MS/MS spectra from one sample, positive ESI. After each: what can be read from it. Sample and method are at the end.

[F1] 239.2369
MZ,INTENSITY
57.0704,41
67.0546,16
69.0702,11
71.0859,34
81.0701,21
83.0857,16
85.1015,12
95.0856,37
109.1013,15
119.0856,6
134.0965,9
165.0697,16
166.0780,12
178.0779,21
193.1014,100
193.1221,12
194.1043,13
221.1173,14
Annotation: The ion is C16H31O+. Elutes at 6 s.
Peaks: 57.0704 = C4H9+ | 67.0546 = C5H7+ | 69.0702 = C5H9+ | 71.0859 = C5H11+ | 81.0701 = C6H9+ | 83.0857 = C6H11+ | 85.1015 = C6H13+ | 95.0856 = C7H11+ | 109.1013 = C8H13+

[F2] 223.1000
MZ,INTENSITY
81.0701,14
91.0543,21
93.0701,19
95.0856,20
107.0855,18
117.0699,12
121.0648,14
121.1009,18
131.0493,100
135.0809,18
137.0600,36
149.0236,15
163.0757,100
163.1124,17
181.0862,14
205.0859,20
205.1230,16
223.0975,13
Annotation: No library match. Formula: undetermined. Small ions: 121.1009 C9H13+, 117.0699 C9H9+, 107.0855 C8H11+, 95.0856 C7H11+, 93.0701 C7H9+, 91.0543 C7H7+, 81.0701 C6H9+. Elutes at 6 s.

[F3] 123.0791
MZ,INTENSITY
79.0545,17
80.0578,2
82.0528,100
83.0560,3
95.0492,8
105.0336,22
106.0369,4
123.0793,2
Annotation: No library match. Formula: undetermined. Small ions: 95.0492 C6H7O+, 79.0545 C6H7+. Elutes at 8 s.

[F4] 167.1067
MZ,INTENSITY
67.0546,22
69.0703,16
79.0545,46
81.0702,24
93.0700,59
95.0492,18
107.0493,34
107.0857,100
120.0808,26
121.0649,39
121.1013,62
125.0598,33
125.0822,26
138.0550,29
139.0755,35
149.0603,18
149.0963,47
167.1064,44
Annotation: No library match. Formula: undetermined. Losses from the precursor: H2O to 149.0963, CH2O2 to 121.1013, C2H6O to 121.0649, C2H4O2 to 107.0857. Small ions: 149.0963 C10H13O+, 121.1013 C9H13+, 120.0808 C8H10N+, 107.0857 C8H11+, 107.0493 C7H7O+, 93.0700 C7H9+, 81.0702 C6H9+, 79.0545 C6H7+, 69.0703 C5H9+, 67.0546 C5H7+. Elutes at 8 s.

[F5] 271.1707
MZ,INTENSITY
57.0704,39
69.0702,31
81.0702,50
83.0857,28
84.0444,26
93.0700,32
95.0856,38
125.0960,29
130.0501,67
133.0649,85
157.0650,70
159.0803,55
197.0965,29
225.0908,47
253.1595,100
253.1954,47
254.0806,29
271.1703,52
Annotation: [M+H]+ of C18H22O2; a weak lead is Estrone, CC12CCC3c4ccc(O)cc4CCC3C1CCC2=O or something close to it. Elutes at 9 s.
Structure candidates for C18H22O2 [M+H]+, most likely first: 0.30 Estrone, CC12CCC3c4ccc(O)cc4CCC3C1CCC2=O | 0.70 none of these
Peaks: 57.0704 = C4H9+ | 69.0702 = C5H9+ | 81.0702 = C6H9+ | 83.0857 = C6H11+ | 93.0700 = C7H9+ | 95.0856 = C7H11+ | 125.0960 = C8H13O+ | 133.0649 = C9H9O+ | 157.0650 = C11H9O+ | 159.0803 = C11H11O+ | 197.0965 = C14H13O+ | 253.1595 = C18H21O+ | 271.1703 = precursor

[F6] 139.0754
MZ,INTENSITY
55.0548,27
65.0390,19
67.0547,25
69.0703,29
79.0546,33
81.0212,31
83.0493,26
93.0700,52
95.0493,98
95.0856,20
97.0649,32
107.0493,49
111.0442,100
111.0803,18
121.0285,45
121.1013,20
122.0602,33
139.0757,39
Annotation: C8H11O2+; most likely C8H10O2 as [M+H]+. No structure assigned. Elutes at 10 s.
Peaks: 55.0548 = C4H7+ | 65.0390 = C5H5+ | 67.0547 = C5H7+ | 69.0703 = C5H9+ | 79.0546 = C6H7+ | 83.0493 = C5H7O+ | 93.0700 = C7H9+ | 95.0493 = C6H7O+ | 95.0856 = C7H11+ | 97.0649 = C6H9O+ | 107.0493 = C7H7O+ | 111.0442 = C6H7O2+ | 111.0803 = C7H11O+ | 139.0757 = precursor

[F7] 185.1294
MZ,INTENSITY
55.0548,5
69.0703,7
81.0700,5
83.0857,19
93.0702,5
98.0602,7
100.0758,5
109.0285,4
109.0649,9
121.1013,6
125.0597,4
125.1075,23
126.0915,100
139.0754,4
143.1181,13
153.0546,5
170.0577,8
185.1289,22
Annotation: C9H17N2O2+; most likely C9H16N2O2 as [M+H]+. No structure assigned. Elutes at 14 s.
Structure candidates for C9H16N2O2 [M+H]+, most likely first: 0.36 N-[3-(2-oxopyrrolidin-1-yl)propyl]acetamide, CC(=O)NCCCN1CCCC1=O | 0.64 none of these
Peaks: 55.0548 = C4H7+ | 69.0703 = C5H9+ | 81.0700 = C6H9+ | 83.0857 = C6H11+ | 93.0702 = C7H9+ | 98.0602 = C5H8NO+ | 100.0758 = C5H10NO+ | 109.0649 = C7H9O+ | 125.0597 = C7H9O2+ | 125.1075 = C7H13N2+ | 126.0915 = C7H12NO+ | 143.1181 = C7H15N2O+ | 185.1289 = precursor

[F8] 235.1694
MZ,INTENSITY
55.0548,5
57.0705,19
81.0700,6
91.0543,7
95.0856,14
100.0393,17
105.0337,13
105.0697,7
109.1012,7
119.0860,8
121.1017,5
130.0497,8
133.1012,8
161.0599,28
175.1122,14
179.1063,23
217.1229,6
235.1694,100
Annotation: C15H23O2+; most likely C15H22O2 as [M+H]+. No structure assigned. Elutes at 15 s.
Peaks: 55.0548 = C4H7+ | 57.0705 = C4H9+ | 81.0700 = C6H9+ | 91.0543 = C7H7+ | 95.0856 = C7H11+ | 105.0337 = C7H5O+ | 105.0697 = C8H9+ | 109.1012 = C8H13+ | 119.0860 = C9H11+ | 121.1017 = C9H13+ | 133.1012 = C10H13+ | 175.1122 = C12H15O+ | 179.1063 = C11H15O2+ | 235.1694 = precursor

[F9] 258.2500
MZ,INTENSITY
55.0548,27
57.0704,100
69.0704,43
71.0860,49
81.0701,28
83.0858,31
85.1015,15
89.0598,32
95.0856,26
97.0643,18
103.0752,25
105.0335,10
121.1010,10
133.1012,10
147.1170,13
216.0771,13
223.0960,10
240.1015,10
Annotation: Best ion formula, uncertain: C16H33O2+. The selected precursor is its M+1 isotope peak. Elutes at 16 s.

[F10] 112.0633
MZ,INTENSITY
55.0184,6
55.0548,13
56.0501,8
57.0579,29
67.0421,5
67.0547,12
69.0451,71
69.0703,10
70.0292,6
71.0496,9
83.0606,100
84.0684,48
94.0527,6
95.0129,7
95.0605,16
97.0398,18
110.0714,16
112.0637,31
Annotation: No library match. Formula: undetermined. Losses from the precursor: CO to 84.0684. Small ions: 97.0398 C4H5N2O+, 95.0605 C5H7N2+, 83.0606 C4H7N2+, 71.0496 C4H7O+, 70.0292 C3H4NO+, 69.0451 C3H5N2+, 67.0547 C5H7+, 56.0501 C3H6N+, 55.0548 C4H7+, 55.0184 C3H3O+. Elutes at 17 s.

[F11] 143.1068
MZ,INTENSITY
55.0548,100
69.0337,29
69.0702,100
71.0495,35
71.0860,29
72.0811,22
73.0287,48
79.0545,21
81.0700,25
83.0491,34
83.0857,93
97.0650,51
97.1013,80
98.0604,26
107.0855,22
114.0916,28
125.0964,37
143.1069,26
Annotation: C8H15O2+; most likely C8H14O2 as [M+H]+. No structure assigned. Elutes at 19 s.
Peaks: 55.0548 = C4H7+ | 69.0337 = C4H5O+ | 69.0702 = C5H9+ | 71.0495 = C4H7O+ | 71.0860 = C5H11+ | 73.0287 = C3H5O2+ | 79.0545 = C6H7+ | 81.0700 = C6H9+ | 83.0491 = C5H7O+ | 83.0857 = C6H11+ | 97.0650 = C6H9O+ | 97.1013 = C7H13+ | 107.0855 = C8H11+ | 125.0964 = C8H13O+ | 143.1069 = precursor

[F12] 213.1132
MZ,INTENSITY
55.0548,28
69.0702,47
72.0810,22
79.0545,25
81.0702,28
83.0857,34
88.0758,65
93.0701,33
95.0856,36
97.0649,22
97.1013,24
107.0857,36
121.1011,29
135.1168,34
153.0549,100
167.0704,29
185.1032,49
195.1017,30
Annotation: C11H17O4+; most likely C11H16O4 as [M+H]+. No structure assigned. Elutes at 20 s.
Peaks: 55.0548 = C4H7+ | 69.0702 = C5H9+ | 79.0545 = C6H7+ | 81.0702 = C6H9+ | 83.0857 = C6H11+ | 93.0701 = C7H9+ | 95.0856 = C7H11+ | 97.0649 = C6H9O+ | 97.1013 = C7H13+ | 107.0857 = C8H11+ | 121.1011 = C9H13+ | 135.1168 = C10H15+ | 153.0549 = C8H9O3+ | 167.0704 = C9H11O3+ | 195.1017 = C11H15O3+

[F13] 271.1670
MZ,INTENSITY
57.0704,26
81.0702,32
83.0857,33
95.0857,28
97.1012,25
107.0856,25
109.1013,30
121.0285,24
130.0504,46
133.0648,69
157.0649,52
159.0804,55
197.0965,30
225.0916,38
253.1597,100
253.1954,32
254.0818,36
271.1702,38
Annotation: Best ion formula, uncertain: C18H23O2+. Elutes at 21 s.
Peaks: 57.0704 = C4H9+ | 81.0702 = C6H9+ | 83.0857 = C6H11+ | 95.0857 = C7H11+ | 97.1012 = C7H13+ | 107.0856 = C8H11+ | 109.1013 = C8H13+ | 121.0285 = C7H5O2+ | 133.0648 = C9H9O+ | 157.0649 = C11H9O+ | 159.0804 = C11H11O+ | 197.0965 = C14H13O+ | 253.1597 = C18H21O+ | 271.1702 = precursor

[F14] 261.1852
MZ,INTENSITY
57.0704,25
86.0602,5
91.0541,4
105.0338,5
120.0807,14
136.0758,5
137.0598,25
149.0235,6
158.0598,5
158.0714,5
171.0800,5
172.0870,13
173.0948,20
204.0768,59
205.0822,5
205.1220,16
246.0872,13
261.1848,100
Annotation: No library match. Formula: undetermined. Losses from the precursor: C4H8 to 205.1220. Small ions: 91.0541 C7H7+, 57.0704 C4H9+. Elutes at 21 s.

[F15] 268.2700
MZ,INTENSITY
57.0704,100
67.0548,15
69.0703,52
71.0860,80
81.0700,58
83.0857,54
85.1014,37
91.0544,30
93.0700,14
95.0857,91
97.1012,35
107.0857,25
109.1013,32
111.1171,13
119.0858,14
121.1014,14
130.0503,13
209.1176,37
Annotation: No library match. Formula: undetermined. Small ions: 67.0548 C5H7+, 57.0704 C4H9+. Elutes at 21 s.

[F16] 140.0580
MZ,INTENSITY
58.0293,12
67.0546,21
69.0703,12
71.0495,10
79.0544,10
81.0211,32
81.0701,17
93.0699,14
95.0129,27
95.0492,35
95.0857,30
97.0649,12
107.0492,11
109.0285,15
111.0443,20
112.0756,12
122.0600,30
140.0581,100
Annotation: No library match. Formula: undetermined. Small ions: 111.0443 C6H7O2+, 109.0285 C6H5O2+, 95.0129 C5H3O2+, 79.0544 C6H7+, 71.0495 C4H7O+, 67.0546 C5H7+. Elutes at 21 s.

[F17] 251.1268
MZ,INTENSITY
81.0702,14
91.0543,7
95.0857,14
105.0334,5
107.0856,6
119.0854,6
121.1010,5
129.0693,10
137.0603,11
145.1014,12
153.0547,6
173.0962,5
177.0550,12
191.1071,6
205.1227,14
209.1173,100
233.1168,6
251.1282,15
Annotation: Probably not a sample metabolite as such: magnesium adduct ion, MgC14H17N3+. Elutes at 22 s.

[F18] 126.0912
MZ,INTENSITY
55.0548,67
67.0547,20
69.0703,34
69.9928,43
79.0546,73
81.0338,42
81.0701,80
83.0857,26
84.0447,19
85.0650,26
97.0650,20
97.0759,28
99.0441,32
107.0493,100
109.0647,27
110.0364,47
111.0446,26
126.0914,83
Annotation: The ion is C7H12NO+. Possibly formed in the source. Elutes at 22 s.
Peaks: 55.0548 = C4H7+ | 67.0547 = C5H7+ | 69.0703 = C5H9+ | 79.0546 = C6H7+ | 81.0338 = C5H5O+ | 81.0701 = C6H9+ | 83.0857 = C6H11+ | 84.0447 = C4H6NO+ | 85.0650 = C5H9O+ | 97.0650 = C6H9O+ | 109.0647 = C7H9O+ | 126.0914 = precursor

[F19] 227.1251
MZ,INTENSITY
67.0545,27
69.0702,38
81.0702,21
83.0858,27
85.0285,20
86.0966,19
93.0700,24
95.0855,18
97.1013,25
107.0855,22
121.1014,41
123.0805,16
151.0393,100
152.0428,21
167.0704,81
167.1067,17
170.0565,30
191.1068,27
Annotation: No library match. Formula: undetermined. Small ions: 97.1013 C7H13+, 86.0966 C5H12N+, 83.0858 C6H11+, 69.0702 C5H9+. Elutes at 23 s.

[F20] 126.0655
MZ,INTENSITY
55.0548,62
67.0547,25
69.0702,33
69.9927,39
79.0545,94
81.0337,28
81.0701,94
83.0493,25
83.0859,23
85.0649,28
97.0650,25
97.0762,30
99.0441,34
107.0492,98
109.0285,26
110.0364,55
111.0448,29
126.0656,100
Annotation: Best ion formula, uncertain: C5H8N3O+. This scan alone may not settle the call. Elutes at 23 s.

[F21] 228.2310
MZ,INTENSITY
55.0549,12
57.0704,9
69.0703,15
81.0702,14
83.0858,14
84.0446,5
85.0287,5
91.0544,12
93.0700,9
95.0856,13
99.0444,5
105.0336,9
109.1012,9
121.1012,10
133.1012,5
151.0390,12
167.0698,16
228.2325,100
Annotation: C14H30NO+; most likely C14H29NO as [M+H]+. No structure assigned. This scan alone may not settle the call. Elutes at 23 s.
Peaks: 55.0549 = C4H7+ | 57.0704 = C4H9+ | 69.0703 = C5H9+ | 81.0702 = C6H9+ | 83.0858 = C6H11+ | 93.0700 = C7H9+ | 95.0856 = C7H11+ | 109.1012 = C8H13+ | 121.1012 = C9H13+ | 228.2325 = precursor

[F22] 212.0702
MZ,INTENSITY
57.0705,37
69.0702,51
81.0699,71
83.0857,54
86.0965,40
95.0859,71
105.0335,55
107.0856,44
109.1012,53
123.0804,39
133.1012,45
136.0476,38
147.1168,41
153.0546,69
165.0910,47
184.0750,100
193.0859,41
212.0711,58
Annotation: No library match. Formula: undetermined. Losses from the precursor: CO to 184.0750. Small ions: 133.1012 C10H13+, 86.0965 C5H12N+, 81.0699 C6H9+, 69.0702 C5H9+, 57.0705 C4H9+. Elutes at 23 s.

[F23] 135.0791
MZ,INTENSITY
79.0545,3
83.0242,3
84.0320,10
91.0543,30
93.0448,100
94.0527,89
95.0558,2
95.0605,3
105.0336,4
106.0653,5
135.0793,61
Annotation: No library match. Formula: undetermined. Small ions: 106.0653 C7H8N+, 93.0448 C5H5N2+, 91.0543 C7H7+. Elutes at 24 s.

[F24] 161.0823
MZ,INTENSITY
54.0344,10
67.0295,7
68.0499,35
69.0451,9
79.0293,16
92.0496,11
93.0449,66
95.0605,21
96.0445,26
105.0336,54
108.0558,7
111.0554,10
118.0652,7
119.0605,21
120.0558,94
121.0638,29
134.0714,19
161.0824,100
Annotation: Best ion formula, uncertain: C8H9N4+. Elutes at 24 s.
Peaks: 54.0344 = C3H4N+ | 67.0295 = C3H3N2+ | 68.0499 = C4H6N+ | 69.0451 = C3H5N2+ | 79.0293 = C4H3N2+ | 92.0496 = C6H6N+ | 93.0449 = C5H5N2+ | 95.0605 = C5H7N2+ | 108.0558 = C5H6N3+ | 119.0605 = C7H7N2+ | 120.0558 = C6H6N3+ | 121.0638 = C6H7N3+• | 134.0714 = C7H8N3+ | 161.0824 = precursor

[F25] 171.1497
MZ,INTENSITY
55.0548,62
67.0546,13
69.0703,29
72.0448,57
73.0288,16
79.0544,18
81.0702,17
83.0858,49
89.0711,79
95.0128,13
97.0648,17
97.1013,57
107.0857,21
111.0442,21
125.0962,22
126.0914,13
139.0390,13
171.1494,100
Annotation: Best ion formula, uncertain: C9H19N2O+. Elutes at 26 s.
Peaks: 55.0548 = C4H7+ | 67.0546 = C5H7+ | 69.0703 = C5H9+ | 72.0448 = C3H6NO+ | 79.0544 = C6H7+ | 81.0702 = C6H9+ | 83.0858 = C6H11+ | 89.0711 = C3H9N2O+ | 97.0648 = C6H9O+ | 97.1013 = C7H13+ | 107.0857 = C8H11+ | 125.0962 = C8H13O+ | 126.0914 = C7H12NO+ | 171.1494 = precursor

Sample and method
Source: Homo sapiens
Mass spectrometer: Q Exactive
Preparation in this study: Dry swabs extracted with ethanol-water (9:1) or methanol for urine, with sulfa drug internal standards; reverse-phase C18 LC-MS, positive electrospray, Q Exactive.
Sample: method: C18 positive ESI, Q Exactive; extract: methanol; clinical group: healthy; material: urine
Data set: Amerindians UrbanizationGradient
